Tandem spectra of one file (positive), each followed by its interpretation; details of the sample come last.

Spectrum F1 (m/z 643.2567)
m/z 643.2569 = 100% <precursor>, 557.2203 = 7% <C24H38NaO13+ (loss of C4H6O2)>, 539.2098 = 9% <C24H36NaO12+>, 471.1838 = 9% <C20H32NaO11+>, 453.1730 = 17% <C20H30NaO10+>, 385.1468 = 17% <C16H26NaO9+>, 367.1362 = 34% <C16H24NaO8+>, 299.1100 = 17% <C12H20NaO7+>, 281.0994 = 61% <C12H18NaO6+>, 213.0733 = 14% <C8H14NaO5+>, 195.0628 = 40% <C8H12NaO4+>.
Annotation: Likely CC(O)CC(=O)OC(C)CC(=O)OC(C)CC(=O)OC(C)CC(=O)OC(C)CC(=O)OC(C)CC(=O)OC(C)CC(=O)O (C28H44O15, [M+Na]+). Class: Carboxylic acids and derivatives. Confidence 0.80. Elutes at 8.7 min.
Structure candidates for C28H44O15 [M+Na]+, most likely first: 80% CC(O)CC(=O)OC(C)CC(=O)OC(C)CC(=O)OC(C)CC(=O)OC(C)CC(=O)OC(C)CC(=O)OC(C)CC(=O)O; 20% none of these

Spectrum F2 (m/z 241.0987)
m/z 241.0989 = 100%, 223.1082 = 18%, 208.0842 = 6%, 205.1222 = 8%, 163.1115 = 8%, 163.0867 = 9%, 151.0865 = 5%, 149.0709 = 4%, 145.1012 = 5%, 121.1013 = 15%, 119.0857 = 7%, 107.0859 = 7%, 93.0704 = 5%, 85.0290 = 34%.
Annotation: Mass differences fit HCl to 205.1222. Small ions: 163.1115 C11H15O+, 151.0865 C8H11N2O+, 119.0857 C9H11+, 107.0859 C8H11+, 93.0704 C7H9+, 85.0290 C4H5O2+. No confident formula. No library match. Elutes at 8.6 min.

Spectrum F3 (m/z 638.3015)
m/z 449.2017 = 2%, 431.1912 = 4%, 363.1647 = 5% <C16H27O9+>, 345.1543 = 15% <C16H25O8+>, 277.1280 = 6% <C12H21O7+>, 259.1175 = 25% <C12H19O6+>, 241.1069 = 13% <C12H17O5+>, 191.0913 = 8% <C8H15O5+>, 173.0809 = 17% <C8H13O4+>, 155.0703 = 100% <C8H11O3+>, 105.0550 = 5% <C4H9O3+>, 87.0446 = 32% <C4H7O2+>.
Annotation: Likely CC(O)CC(=O)OC(C)CC(=O)OC(C)CC(=O)OC(C)CC(=O)OC(C)CC(=O)OC(C)CC(=O)OC(C)CC(=O)O (C28H44O15, [M+NH4]+). Confidence 0.75. Elutes at 8.7 min.
Structure candidates for C28H44O15 [M+NH4]+, most likely first: 75% CC(O)CC(=O)OC(C)CC(=O)OC(C)CC(=O)OC(C)CC(=O)OC(C)CC(=O)OC(C)CC(=O)OC(C)CC(=O)O; 25% none of these

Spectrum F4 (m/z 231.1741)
m/z 231.1770 = 16% <precursor>, 213.1276 = 11%, 189.0908 = 12%, 185.1325 = 18% <C14H17+ (loss of C2H6O)>, 175.0754 = 29%, 157.1011 = 11% <C12H13+ (loss of C4H10O)>, 153.1273 = 22% <C10H17O+ (loss of C6H6)>, 145.1012 = 20%, 143.0855 = 12% <C11H11+ (loss of C5H12O)>, 135.1169 = 35% <C10H15+ (loss of C6H8O)>, 109.0287 = 100%, 107.0859 = 25% <C8H11+>, 93.0704 = 15% <C7H9+>, 79.0548 = 13% <C6H7+>.
Annotation: Composition C16H23O+; not identified further. Confidence 1.00. Elutes at 8.8 min.

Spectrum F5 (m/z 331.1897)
m/z 331.1893 = 85% <precursor>, 313.1795 = 29% <C20H25O3+ (loss of H2O)>, 296.1939 = 60%, 278.1832 = 100%, 138.0632 = 33%, 137.0598 = 44% <C8H9O2+>, 121.1013 = 21%, 119.0857 = 21% <C9H11+>, 107.0859 = 28% <C8H11+>, 105.0702 = 23% <C8H9+>, 95.0860 = 22% <C7H11+>, 93.0704 = 22% <C7H9+>, 91.0548 = 19% <C7H7+>, 81.0705 = 23% <C6H9+>.
Annotation: Composition C20H27O4+; not identified further. Confidence 0.98. Elutes at 8.8 min.

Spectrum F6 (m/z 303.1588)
m/z 303.1591 = 100% <precursor>, 285.1490 = 13% <C18H21O3+ (loss of H2O)>, 261.1483 = 14% <C16H21O3+ (loss of C2H2O)>, 245.1172 = 51% <C15H17O3+ (loss of C3H6O)>, 243.1378 = 18% <C16H19O2+ (loss of C2H4O2)>, 227.1066 = 12% <C15H15O2+ (loss of C3H8O2)>, 203.1066 = 20% <C13H15O2+>, 202.0989 = 12% <C13H14O2+•>, 201.0909 = 15% <C13H13O2+>, 161.0960 = 11% <C11H13O+>, 119.0857 = 11% <C9H11+>, 105.0702 = 12% <C8H9+>, 95.0860 = 11% <C7H11+>, 93.0704 = 11% <C7H9+>.
Annotation: Composition C18H23O4+; not identified further. This scan alone may not settle the call. Confidence 0.98. Elutes at 8.6 min.

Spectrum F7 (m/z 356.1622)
m/z 339.1354 = 11% <C18H24ClO4+ (loss of NH3)>, 303.1592 = 100%, 285.1487 = 7%, 261.1484 = 26% <C16H21O3+ (loss of C2H6ClNO)>, 245.1173 = 10% <C15H17O3+>, 243.1378 = 62% <C16H19O2+>, 219.1016 = 33% <C13H15O3+>, 177.0548 = 10% <C10H9O3+>, 171.0807 = 8% <C12H11O+>, 151.0754 = 33% <C9H11O2+>, 149.0961 = 8% <C10H13O+>, 107.0860 = 8% <C8H11+>, 105.0701 = 7% <C8H9+>, 81.0705 = 7% <C6H9+>.
Annotation: Tentative composition C18H27ClNO4+. Confidence 0.76. Elutes at 8.7 min.

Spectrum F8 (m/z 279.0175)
m/z 279.0176 = 73% <precursor>, 261.1484 = 6%, 261.0070 = 17% <C10H13O2S3+ (loss of H2O)>, 245.9836 = 100% <C9H10O2S3+•>, 243.1379 = 8%, 233.0122 = 17% <C9H13OS3+ (loss of CH2O2)>, 230.9602 = 16% <C8H7O2S3+ (loss of C2H8O)>, 225.1273 = 10%, 217.9889 = 8%, 216.0272 = 26% <C9H12O2S2+•>, 199.0246 = 19% <C9H11OS2+ (loss of CH4O2S)>, 197.1326 = 9%, 171.1168 = 5%, 144.0808 = 14%.
Annotation: Ion C10H15O3S3+, likely [M+H]+ of C10H14O3S3; structure open. Confidence 0.75. Elutes at 8.5 min.

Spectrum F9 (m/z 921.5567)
m/z 163.1117 = 58% <C11H15O+>, 149.0961 = 51% <C10H13O+>, 137.0597 = 43% <C8H9O2+>, 131.0856 = 45%, 121.0650 = 74% <C8H9O+>, 109.0651 = 94% <C7H9O+>, 107.0859 = 47% <C8H11+>, 105.0703 = 45% <C8H9+>, 95.0496 = 56% <C6H7O+>, 93.0704 = 60% <C7H9+>, 91.0548 = 48% <C7H7+>, 81.0705 = 100% <C6H9+>, 81.0341 = 47% <C5H5O+>, 79.0548 = 52% <C6H7+>.
Annotation: Tentative composition C50H81O15+. Confidence 0.55. Elutes at 8.8 min.

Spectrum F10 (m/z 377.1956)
m/z 377.1924 = 37% <precursor>, 345.1695 = 89% <C20H25O5+ (loss of CH4O)>, 303.1590 = 89% <C18H23O4+ (loss of C3H6O2)>, 287.1279 = 79% <C17H19O4+ (loss of C4H10O2)>, 285.1486 = 40% <C18H21O3+ (loss of C3H8O3)>, 274.1932 = 64% <C18H26O2+•>, 261.1127 = 38% <C15H17O4+>, 259.1329 = 38% <C16H19O3+>, 238.2165 = 100%, 219.1012 = 35% <C13H15O3+>, 107.0860 = 33% <C8H11+>, 93.0705 = 35% <C7H9+>, 91.0548 = 29% <C7H7+>, 81.0705 = 31% <C6H9+>.
Annotation: Composition C21H29O6+; not identified further. Confidence 1.00. Elutes at 8.4 min.

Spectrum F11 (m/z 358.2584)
m/z 303.1591 = 30%, 295.1907 = 100% <C17H27O4+ (loss of C2H9NO)>, 277.1799 = 73% <C17H25O3+ (loss of C2H11NO2)>, 263.1650 = 14% <C16H23O3+ (loss of C3H13NO2)>, 243.1382 = 21%, 151.0755 = 18% <C9H11O2+>, 137.0598 = 32% <C8H9O2+>, 121.1013 = 15%, 119.0860 = 13% <C9H11+>, 109.0650 = 13% <C7H9O+>, 107.0859 = 17% <C8H11+>, 95.0861 = 17% <C7H11+>, 93.0704 = 17% <C7H9+>, 81.0706 = 19% <C6H9+>.
Annotation: Ion C19H36NO5+, likely [M+NH4]+ of C19H32O5; structure open. Confidence 0.85. Elutes at 8.8 min.

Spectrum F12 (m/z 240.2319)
m/z 240.2321 = 100% <precursor>, 222.1928 = 2%, 184.0969 = 9%, 183.1743 = 4% <C12H23O+ (loss of C3H7N)>, 181.1224 = 23%, 138.9702 = 2%, 122.0967 = 8% <C8H12N+>, 109.1015 = 3% <C8H13+>, 105.0703 = 13% <C8H9+>, 95.0861 = 7% <C7H11+>, 93.0702 = 2% <C7H9+>, 91.0547 = 4% <C7H7+>, 83.0861 = 2% <C6H11+>, 81.0705 = 3% <C6H9+>.
Annotation: Composition C15H30NO+; not identified further. This scan alone may not settle the call. Confidence 0.97. Elutes at 8.5 min.

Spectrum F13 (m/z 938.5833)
m/z 163.1117 = 61% <C11H15O+>, 149.0962 = 56% <C10H13O+>, 131.0856 = 43%, 121.0651 = 68% <C8H9O+>, 109.0652 = 94% <C7H9O+>, 107.0859 = 49% <C8H11+>, 107.0495 = 45% <C7H7O+>, 105.0703 = 45% <C8H9+>, 95.0496 = 57% <C6H7O+>, 93.0704 = 62% <C7H9+>, 91.0547 = 56% <C7H7+>, 81.0705 = 100% <C6H9+>, 81.0341 = 46% <C5H5O+>, 79.0548 = 53% <C6H7+>.
Annotation: Ion C50H84NO15+, likely [M+NH4]+ of C50H80O15; structure open. Confidence 0.82. Elutes at 8.9 min.

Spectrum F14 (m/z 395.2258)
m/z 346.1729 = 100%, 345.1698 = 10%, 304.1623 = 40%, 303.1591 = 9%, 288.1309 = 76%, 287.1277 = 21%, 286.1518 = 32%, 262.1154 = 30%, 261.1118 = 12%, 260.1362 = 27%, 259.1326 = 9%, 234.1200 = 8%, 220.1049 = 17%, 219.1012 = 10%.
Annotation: Mass differences fit C3H9NO2 to 304.1623. No confident formula. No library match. Elutes at 8.4 min.

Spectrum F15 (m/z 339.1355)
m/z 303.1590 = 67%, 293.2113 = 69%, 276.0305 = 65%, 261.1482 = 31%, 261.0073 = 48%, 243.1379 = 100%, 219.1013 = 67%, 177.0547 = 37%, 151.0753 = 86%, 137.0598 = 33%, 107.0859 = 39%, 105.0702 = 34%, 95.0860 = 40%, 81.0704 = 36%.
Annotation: Mass differences fit HCl to 303.1590. Small ions: 137.0598 C8H9O2+, 107.0859 C8H11+, 105.0702 C8H9+, 95.0860 C7H11+, 81.0704 C6H9+. No confident formula. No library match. Elutes at 8.7 min.

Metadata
Source given for the study: environmental samples
MS platform: Q Exactive
Preparation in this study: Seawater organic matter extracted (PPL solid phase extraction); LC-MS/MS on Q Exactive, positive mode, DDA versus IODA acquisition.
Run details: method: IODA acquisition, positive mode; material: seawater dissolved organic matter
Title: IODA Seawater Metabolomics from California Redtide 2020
